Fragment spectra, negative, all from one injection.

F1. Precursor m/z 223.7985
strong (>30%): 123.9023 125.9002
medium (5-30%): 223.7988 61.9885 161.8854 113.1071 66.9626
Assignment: Likely inorganic or metal-containing ion. Eluted at 0.6 min. Energy setting: 77.

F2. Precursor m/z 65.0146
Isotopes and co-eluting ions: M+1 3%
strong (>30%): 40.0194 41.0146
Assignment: Composition C3HN2-; not identified further. Another ion of the same compound would help confirm this. Much of the strong signal is not assigned to this ion. Eluted at 0.6 min. Energy setting: 77.

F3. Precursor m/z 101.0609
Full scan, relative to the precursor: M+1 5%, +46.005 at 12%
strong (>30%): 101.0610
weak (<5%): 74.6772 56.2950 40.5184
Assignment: Composition C5H9O2-; not identified further. A better scan would help confirm this. Eluted at 0.6 min. Energy setting: 77.

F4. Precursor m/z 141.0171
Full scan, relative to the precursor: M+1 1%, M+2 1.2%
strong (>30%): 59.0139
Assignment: Ion formula probably C4H6NaO4-. Another ion of the same compound would help confirm this. Eluted at 0.6 min. Energy setting: 77.
Annotated peaks: 59.0139 C2H3O2- (loss of C2H3NaO2)

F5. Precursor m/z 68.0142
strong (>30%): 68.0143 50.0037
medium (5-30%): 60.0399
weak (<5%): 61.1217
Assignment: Ion C3H2NO-, likely [M-H]- of C3H3NO; structure open. A better scan would help confirm this. Eluted at 0.6 min. Energy setting: 77.
Possible structures for C3H3NO [M-H]- (probability): 2-aminocycloprop-2-en-1-one, Nc1cc1=O, p=0.12; Propiolamide, C#CC(N)=O, p=0.05; 2-hydroxyprop-2-enenitrile, C=C(O)C#N, p=0.03; not listed, p=0.80
Annotated peaks: 68.0143 precursor; 50.0037 C3N- (loss of H2O)

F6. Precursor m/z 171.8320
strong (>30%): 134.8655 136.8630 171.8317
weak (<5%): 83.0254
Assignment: Likely inorganic or metal-containing ion. A better scan would help confirm this. Eluted at 0.6 min. Energy setting: 77.

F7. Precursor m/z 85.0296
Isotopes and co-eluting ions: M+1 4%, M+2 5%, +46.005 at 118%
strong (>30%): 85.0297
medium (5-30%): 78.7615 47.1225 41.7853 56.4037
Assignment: Composition C4H5O2-; not identified further. A better scan would help confirm this. Eluted at 0.6 min. Energy setting: 77.

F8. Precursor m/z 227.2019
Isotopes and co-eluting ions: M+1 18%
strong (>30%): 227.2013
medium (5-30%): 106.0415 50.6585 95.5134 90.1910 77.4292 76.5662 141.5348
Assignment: Composition C14H27O2-; not identified further. A better scan would help confirm this. Eluted at 0.6 min. Energy setting: 77.

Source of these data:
MS platform: Thermo Orbitrap Exploris 240
Preparation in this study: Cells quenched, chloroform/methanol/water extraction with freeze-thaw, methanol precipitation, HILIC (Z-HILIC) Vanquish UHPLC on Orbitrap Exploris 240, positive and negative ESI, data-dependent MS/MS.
Run type: pooled QC
This injection: material: Bacterial cells
Data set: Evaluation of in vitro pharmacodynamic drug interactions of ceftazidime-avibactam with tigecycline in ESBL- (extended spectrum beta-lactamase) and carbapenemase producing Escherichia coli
